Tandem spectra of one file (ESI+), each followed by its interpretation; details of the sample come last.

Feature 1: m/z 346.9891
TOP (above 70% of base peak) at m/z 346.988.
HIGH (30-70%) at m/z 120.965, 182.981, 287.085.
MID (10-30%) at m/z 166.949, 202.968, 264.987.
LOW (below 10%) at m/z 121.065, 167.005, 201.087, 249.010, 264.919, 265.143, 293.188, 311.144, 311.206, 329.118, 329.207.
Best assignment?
Likely inorganic or metal-containing ion. (p = 0.80). RT 26 s.

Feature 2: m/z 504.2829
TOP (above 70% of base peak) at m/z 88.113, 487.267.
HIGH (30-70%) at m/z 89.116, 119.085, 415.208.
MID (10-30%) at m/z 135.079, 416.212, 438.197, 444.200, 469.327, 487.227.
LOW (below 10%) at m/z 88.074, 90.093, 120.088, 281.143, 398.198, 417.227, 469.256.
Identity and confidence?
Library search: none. No formula scored well. Fragments with one fitting formula: 119.085 C9H11+, 88.113 C5H14N+. RT 49 s.

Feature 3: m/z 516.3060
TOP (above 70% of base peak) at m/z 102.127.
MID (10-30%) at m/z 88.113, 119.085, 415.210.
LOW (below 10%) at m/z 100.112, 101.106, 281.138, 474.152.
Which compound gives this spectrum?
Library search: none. No formula scored well. Fragments with one fitting formula: 102.127 C6H16N+, 101.106 C5H13N2+, 100.112 C6H14N+, 88.113 C5H14N+. RT 49 s.

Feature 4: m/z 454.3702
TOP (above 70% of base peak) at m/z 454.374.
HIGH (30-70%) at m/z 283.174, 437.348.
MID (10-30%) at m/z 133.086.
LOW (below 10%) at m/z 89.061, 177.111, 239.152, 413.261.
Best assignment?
Tentatively CCCCCCCCCCCOCCOCCOCCOCCOCCOCCO or a related isomer (C23H48O7, [M+NH4]+). Likely class: Organooxygen compounds. (p = 0.51). RT 83 s.
Possible structures for C23H48O7 [M+NH4]+ (probability): CCCCCCCCCCCOCCOCCOCCOCCOCCOCCO (39%); CCCCCCCCCC(C)OCCOCCOCCOCCOCCOCCO (in silico) (3%); none of these (58%)
Fragment ions: 454.374 C23H52NO7+ (precursor); 437.348 C23H49O7+ (loss of NH3); 283.174 C12H27O7+; 177.111 C8H17O4+; 133.086 C6H13O3+

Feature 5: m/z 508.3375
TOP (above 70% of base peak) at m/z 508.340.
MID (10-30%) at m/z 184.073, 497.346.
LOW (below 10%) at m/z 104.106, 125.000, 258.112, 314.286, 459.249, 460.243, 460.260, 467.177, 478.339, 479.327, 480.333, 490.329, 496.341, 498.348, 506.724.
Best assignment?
Best ion formula, uncertain: C25H51NO7P+. Likely class: Glycerophospholipids. (p = 0.60). RT 94 s.
Fragment ions: 508.340 C25H51NO7P+ (precursor); 490.329 C25H49NO6P+ (loss of H2O); 314.286 C22H36N+; 184.073 C5H15NO4P+; 125.000 C2H6O4P+; 104.106 C5H14NO+

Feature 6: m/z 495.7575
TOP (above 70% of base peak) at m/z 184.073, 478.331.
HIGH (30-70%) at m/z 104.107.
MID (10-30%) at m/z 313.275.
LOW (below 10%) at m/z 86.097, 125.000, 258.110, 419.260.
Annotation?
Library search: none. No formula scored well. Fragments with one fitting formula: 104.107 C5H14NO+, 86.097 C5H12N+. RT 96 s.

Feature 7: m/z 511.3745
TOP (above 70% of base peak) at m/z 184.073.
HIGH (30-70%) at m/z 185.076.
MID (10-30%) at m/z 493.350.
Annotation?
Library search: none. Formula candidates: C28H51N2O6+ (66% of fragment height). RT 106 s.

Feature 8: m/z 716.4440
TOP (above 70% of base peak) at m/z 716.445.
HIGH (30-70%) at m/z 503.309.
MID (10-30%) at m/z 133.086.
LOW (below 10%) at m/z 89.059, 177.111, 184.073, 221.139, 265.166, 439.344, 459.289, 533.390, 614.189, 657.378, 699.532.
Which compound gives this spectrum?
Best ion formula, uncertain: C35H68NNaO10P+. This ion alone may not settle the call. (p = 0.56). RT 125 s.
Fragment ions: 716.445 C35H68NNaO10P+ (precursor); 439.344 C26H47O5+

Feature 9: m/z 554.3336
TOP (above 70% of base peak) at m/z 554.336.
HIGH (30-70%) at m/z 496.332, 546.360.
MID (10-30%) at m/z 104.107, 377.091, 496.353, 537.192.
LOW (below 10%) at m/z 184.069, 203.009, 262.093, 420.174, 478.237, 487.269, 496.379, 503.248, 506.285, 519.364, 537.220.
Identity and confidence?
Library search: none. No formula scored well. Fragments with one fitting formula: 104.107 C5H14NO+. RT 149 s.

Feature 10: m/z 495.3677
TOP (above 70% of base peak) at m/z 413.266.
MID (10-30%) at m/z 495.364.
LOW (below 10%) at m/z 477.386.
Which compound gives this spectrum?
Best ion formula, uncertain: C29H51O6+. This ion alone may not settle the call. Some main peaks are unassigned, so the spectrum may be mixed. RT 234 s.

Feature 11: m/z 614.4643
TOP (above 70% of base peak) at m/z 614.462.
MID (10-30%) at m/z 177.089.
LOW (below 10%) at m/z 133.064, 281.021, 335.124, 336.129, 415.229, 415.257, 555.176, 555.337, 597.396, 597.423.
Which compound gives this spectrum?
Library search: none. Formula candidates: C34H64NO8+ (66% of fragment height). RT 236 s.

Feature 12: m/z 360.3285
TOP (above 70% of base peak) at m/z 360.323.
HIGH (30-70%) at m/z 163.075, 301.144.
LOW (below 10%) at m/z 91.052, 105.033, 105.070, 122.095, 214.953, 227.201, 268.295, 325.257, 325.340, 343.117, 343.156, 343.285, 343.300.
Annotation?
Best ion formula, uncertain: C22H43NNaO+. This ion alone may not settle the call. RT 237 s.

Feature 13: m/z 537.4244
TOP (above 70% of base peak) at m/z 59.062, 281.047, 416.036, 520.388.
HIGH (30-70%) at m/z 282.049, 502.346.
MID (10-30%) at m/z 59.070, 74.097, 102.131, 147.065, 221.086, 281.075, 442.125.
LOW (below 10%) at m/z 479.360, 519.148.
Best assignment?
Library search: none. No formula scored well. Fragments with one fitting formula: 74.097 C4H12N+, 59.062 C2H7N2+. RT 269 s.

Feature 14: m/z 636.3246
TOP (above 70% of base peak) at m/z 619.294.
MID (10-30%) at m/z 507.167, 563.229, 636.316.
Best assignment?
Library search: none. Formula candidates: C29H50NO14+ (94% of fragment height). Mass differences fit NH3 to 619.294. RT 274 s.

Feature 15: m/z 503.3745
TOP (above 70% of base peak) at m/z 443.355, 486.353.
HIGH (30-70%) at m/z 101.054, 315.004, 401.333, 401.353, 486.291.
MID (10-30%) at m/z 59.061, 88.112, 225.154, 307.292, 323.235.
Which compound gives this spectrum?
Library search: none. No formula scored well. Fragments with one fitting formula: 88.112 C5H14N+, 59.061 C2H7N2+. RT 281 s.

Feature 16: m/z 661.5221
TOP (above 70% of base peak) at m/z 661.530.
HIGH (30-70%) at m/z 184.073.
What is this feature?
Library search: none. Formula candidates: C37H74O7P+ (75% of fragment height). RT 286 s.

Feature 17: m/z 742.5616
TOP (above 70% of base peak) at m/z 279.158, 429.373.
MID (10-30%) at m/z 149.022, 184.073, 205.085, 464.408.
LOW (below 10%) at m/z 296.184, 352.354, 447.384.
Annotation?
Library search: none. Formula candidates: C45H76NO7+ (95% of fragment height). RT 332 s.

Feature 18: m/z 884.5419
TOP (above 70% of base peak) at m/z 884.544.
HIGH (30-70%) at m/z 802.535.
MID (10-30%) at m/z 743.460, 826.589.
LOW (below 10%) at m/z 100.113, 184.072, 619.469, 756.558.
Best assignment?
Likely the lipid PS 42:7 (C48H80NO10P, [M+Na]+). This ion alone may not settle the call. (p = 0.82). RT 343 s.

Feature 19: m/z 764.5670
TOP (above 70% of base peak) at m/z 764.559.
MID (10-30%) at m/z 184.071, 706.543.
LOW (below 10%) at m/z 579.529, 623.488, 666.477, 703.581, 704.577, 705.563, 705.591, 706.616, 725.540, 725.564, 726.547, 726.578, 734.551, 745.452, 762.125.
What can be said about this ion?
Best ion formula, uncertain: C44H79NO7P+. A better scan would help confirm this. RT 354 s.

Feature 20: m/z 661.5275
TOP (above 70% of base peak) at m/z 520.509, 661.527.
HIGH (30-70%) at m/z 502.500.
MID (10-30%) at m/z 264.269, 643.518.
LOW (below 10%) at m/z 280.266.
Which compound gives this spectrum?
Likely the lipid PE-Cer 34:1;O2 (C36H73N2O6P, [M+H]+). (p = 0.73). RT 361 s.
Fragment ions: 661.527 C36H74N2O6P+ (precursor); 643.518 C36H72N2O5P+ (loss of H2O); 520.509 C34H66NO2+; 502.500 C34H64NO+; 264.269 C18H34N+

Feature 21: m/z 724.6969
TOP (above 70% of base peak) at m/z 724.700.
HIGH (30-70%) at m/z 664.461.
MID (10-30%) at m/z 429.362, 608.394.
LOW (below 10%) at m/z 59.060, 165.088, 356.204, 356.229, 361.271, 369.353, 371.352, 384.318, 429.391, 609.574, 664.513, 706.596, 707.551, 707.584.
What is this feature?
Best ion formula, uncertain: C49H90NO2+. RT 501 s.

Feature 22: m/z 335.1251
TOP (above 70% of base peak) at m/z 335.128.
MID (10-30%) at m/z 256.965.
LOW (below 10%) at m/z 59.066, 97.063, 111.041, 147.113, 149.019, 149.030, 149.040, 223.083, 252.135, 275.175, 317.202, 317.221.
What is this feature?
Ion formula C19H20NaO4+; adduct and structure open. This ion alone may not settle the call. RT 502 s.

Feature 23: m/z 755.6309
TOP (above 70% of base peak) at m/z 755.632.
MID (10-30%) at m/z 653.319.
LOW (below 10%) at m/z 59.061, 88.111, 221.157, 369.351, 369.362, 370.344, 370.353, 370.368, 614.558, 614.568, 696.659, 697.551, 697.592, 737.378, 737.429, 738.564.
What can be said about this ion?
Best ion formula, uncertain: C47H83N2O5+. This ion alone may not settle the call. (p = 0.61). RT 504 s.
Fragment ions: 755.632 C47H83N2O5+ (precursor); 697.592 C44H77N2O4+ (loss of C3H6O); 697.551 C43H73N2O5+ (loss of C4H10); 370.368 C23H48NO2+; 370.344 C26H44N+; 369.351 C27H45+; 88.111 C5H14N+; 59.061 C2H7N2+

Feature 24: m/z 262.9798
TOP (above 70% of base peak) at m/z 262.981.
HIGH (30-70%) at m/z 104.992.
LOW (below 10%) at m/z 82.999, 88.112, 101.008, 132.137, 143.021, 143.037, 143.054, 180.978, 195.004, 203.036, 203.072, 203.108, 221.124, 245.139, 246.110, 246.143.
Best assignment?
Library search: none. No formula scored well. RT 737 s.

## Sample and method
Species: Mus musculus
Material: plasma
Strain: C57BL/6
Treatment: high-fat diet plus streptozotocin
Time: 24 weeks of age
Data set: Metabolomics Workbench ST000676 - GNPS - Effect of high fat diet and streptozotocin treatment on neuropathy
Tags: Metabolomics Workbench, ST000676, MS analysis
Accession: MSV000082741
